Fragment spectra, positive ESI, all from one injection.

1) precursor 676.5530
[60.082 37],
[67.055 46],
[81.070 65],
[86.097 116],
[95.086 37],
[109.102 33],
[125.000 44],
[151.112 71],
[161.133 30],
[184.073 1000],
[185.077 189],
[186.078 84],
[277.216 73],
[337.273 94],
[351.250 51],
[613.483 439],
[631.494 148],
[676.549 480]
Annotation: Fragments with one fitting formula: 86.097 C5H12N+, 81.070 C6H9+. Retention time: 16.1 min.

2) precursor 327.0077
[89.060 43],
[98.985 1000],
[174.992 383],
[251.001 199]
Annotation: Ion formula probably C9H19Cl3O4P+. Estimated probability 0.80. Retention time: 16.5 min.
Candidates for C9H18Cl3O4P [M+H]+, with the chance of each: Tris(2-chloropropyl) phosphate, CC(Cl)COP(=O)(OCC(C)Cl)OCC(C)Cl, p=19%; Tris(1-chloro-2-propyl)phosphate, CC(CCl)OP(=O)(OC(C)CCl)OC(C)CCl, p=17%; bis(1-chloropropan-2-yl) 2-chloropropyl phosphate, CC(Cl)COP(=O)(OC(C)CCl)OC(C)CCl, p=6%; 1-chloropropan-2-yl bis(2-chloropropyl) phosphate, CC(Cl)COP(=O)(OCC(C)Cl)OC(C)CCl, p=4%; Tris(3-chloropropyl) phosphate, O=P(OCCCCl)(OCCCCl)OCCCCl, p=4%; other, p=50%

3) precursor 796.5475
[86.097 146] [C5H12N+],
[125.000 69],
[184.073 1000],
[796.549 252] [precursor]
Annotation: Likely formula C44H78NO9P ([M+H]+, ion C44H79NO9P+). Class: Glycerophospholipids. Estimated probability 0.80. Retention time: 16.4 min.

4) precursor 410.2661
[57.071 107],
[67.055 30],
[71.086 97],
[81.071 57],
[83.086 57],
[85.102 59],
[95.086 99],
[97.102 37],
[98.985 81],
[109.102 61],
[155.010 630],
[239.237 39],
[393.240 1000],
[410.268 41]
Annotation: The ion is C19H41NO6P+. Retention time: 16.0 min.

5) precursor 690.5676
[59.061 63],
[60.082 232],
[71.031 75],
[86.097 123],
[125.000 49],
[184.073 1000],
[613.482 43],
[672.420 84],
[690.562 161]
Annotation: Fragments with one fitting formula: 86.097 C5H12N+, 60.082 C3H10N+, 59.061 C2H7N2+. Retention time: 16.1 min.

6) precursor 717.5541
[86.097 113] [C5H12N+],
[125.000 51],
[184.073 1000],
[185.077 45]
Annotation: Ion formula probably C39H78N2O7P+. Retention time: 16.0 min.

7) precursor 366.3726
[57.071 68] [C4H9+],
[69.071 105] [C5H9+],
[71.086 50] [C5H11+],
[81.071 61] [C6H9+],
[83.086 101] [C6H11+],
[85.102 20] [C6H13+],
[95.086 86] [C7H11+],
[97.102 98] [C7H13+],
[100.076 23] [C5H10NO+],
[107.086 20] [C8H11+],
[109.102 54] [C8H13+],
[111.117 49] [C8H15+],
[114.092 23] [C6H12NO+],
[121.102 52] [C9H13+],
[135.117 52] [C10H15+],
[331.337 19] [C24H43+ loss of H2O + NH3],
[349.346 134],
[366.373 1000] [precursor]
Annotation: The ion is C24H48NO+. Class: Fatty Acyls. Estimated probability 1.00. Retention time: 16.4 min.

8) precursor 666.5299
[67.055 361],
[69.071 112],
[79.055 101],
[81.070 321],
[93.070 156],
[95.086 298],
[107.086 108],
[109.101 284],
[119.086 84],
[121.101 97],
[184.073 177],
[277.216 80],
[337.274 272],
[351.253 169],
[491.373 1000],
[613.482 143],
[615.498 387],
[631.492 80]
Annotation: Ion formula probably C39H72NO7+. A better scan would help confirm this. Retention time: 16.1 min.

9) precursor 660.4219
[86.097 171] [C5H12N+],
[125.000 57],
[184.073 1000],
[185.078 34],
[660.423 346] [precursor]
Annotation: Tentatively the lipid PC 26:2;O2 (C34H64NO10P, [M+H-H2O]+). Estimated probability 0.51. Retention time: 16.1 min.

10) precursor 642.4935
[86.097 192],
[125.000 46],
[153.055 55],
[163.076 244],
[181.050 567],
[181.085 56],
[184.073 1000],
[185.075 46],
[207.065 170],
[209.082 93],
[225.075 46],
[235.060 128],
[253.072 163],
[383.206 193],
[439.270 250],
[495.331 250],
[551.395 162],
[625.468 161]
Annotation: Fragments with one fitting formula: 153.055 C8H9O3+, 86.097 C5H12N+. Retention time: 16.1 min.

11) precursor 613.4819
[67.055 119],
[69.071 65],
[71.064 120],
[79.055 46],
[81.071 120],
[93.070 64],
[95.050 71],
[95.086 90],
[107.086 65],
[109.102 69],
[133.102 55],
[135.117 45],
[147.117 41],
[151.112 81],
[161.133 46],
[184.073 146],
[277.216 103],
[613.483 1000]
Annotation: Fragments with one fitting formula: 161.133 C12H17+, 147.117 C11H15+, 135.117 C10H15+, 133.102 C10H13+, 109.102 C8H13+, 107.086 C8H11+, 95.086 C7H11+, 95.050 C6H7O+, 93.070 C7H9+, 81.071 C6H9+, 79.055 C6H7+, 69.071 C5H9+, 67.055 C5H7+. Retention time: 16.2 min.

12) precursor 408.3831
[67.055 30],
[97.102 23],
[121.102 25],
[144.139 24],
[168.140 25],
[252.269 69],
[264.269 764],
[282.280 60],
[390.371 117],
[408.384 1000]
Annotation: The ion is C26H50NO2+. Retention time: 16.4 min.

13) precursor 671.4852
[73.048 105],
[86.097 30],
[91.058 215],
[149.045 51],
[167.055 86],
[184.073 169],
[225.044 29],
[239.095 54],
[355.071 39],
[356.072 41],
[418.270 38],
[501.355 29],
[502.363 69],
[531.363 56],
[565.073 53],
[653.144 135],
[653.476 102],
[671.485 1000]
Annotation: Fragments with one fitting formula: 86.097 C5H12N+. Retention time: 16.1 min.

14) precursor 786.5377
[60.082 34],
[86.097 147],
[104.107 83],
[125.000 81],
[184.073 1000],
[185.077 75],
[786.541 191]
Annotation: Fragments with one fitting formula: 104.107 C5H14NO+, 86.097 C5H12N+. Retention time: 16.4 min.

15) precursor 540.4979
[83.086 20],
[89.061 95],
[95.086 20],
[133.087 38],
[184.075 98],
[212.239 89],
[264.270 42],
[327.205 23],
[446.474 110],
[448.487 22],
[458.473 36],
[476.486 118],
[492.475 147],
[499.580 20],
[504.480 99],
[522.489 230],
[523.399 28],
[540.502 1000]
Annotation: Mass differences fit H2O to 522.489, 2 H2O to 504.480, CH2O2 + H2O to 476.486. Fragments with one fitting formula: 133.087 C6H13O3+, 95.086 C7H11+, 89.061 C4H9O2+, 83.086 C6H11+. Retention time: 16.2 min.

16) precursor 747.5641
[86.097 131] [C5H12N+],
[104.107 30],
[125.000 62],
[184.073 1000],
[185.077 36],
[747.575 153] [precursor]
Annotation: Ion formula probably C40H80N2O8P+. Another ion of the same compound would help confirm this. Estimated probability 0.84. Retention time: 16.4 min.

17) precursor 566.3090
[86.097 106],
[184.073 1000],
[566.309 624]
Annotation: Fragments with one fitting formula: 86.097 C5H12N+. Formula candidates: C31H45NNaO7+ 0.08. Retention time: 16.0 min.

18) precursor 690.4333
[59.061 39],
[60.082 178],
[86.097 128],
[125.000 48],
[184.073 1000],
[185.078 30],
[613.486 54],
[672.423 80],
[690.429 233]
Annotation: Fragments with one fitting formula: 86.097 C5H12N+, 60.082 C3H10N+. Formula candidates: C37H60N3O9+ 0.09. Retention time: 16.2 min.

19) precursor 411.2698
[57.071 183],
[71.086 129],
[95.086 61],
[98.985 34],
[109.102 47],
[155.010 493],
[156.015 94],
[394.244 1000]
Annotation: Fragments with one fitting formula: 95.086 C7H11+, 71.086 C5H11+. Retention time: 16.5 min.

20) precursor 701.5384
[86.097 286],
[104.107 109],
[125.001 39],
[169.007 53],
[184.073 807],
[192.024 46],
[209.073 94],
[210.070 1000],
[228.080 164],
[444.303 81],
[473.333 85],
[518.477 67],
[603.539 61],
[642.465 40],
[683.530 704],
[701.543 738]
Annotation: Mass differences fit H2O to 683.530. Fragments with one fitting formula: 104.107 C5H14NO+, 86.097 C5H12N+. Retention time: 16.3 min.

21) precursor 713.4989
[86.097 389] [C5H12N+],
[104.108 36] [C5H14NO+],
[162.956 155] [C2H5KO4P+],
[184.073 834],
[654.430 27],
[713.499 1000] [precursor]
Annotation: Tentatively the lipid SM 32:1;O2 (C37H75N2O6P, [M+K]+). A better scan would help confirm this. Estimated probability 0.67. Retention time: 16.3 min.

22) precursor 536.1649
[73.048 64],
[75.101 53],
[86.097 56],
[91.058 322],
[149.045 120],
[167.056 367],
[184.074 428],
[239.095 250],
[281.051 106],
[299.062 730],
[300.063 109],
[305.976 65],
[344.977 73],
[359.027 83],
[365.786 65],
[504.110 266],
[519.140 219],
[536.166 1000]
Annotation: Mass differences fit NH3 to 519.140. Fragments with one fitting formula: 86.097 C5H12N+. Retention time: 16.1 min.

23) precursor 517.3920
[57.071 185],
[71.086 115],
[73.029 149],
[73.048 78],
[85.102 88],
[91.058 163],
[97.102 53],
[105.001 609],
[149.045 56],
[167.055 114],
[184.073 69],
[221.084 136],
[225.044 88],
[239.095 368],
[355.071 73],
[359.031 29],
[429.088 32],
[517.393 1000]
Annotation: Fragments with one fitting formula: 97.102 C7H13+, 85.102 C6H13+, 73.029 C3H5O2+, 71.086 C5H11+, 57.071 C4H9+. Retention time: 16.1 min.

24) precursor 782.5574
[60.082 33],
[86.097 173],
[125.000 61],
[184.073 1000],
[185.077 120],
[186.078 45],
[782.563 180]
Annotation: Tentatively the lipid PC 36:5 (C44H78NO8P, [M+H]+). What was isolated is the M+2 isotope of that ion. Estimated probability 0.52. Retention time: 16.3 min.

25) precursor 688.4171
[86.097 101] [C5H12N+],
[125.000 54],
[184.073 1000],
[688.418 318] [precursor]
Annotation: Likely formula C35H62NO10P ([M+H]+, ion C35H63NO10P+). Estimated probability 0.86. Retention time: 16.0 min.

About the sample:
MS platform: Q Exactive
Run type: standard
Method: reverse phase LC, Q Exactive, positive mode
Material: lipid standard mix
Project: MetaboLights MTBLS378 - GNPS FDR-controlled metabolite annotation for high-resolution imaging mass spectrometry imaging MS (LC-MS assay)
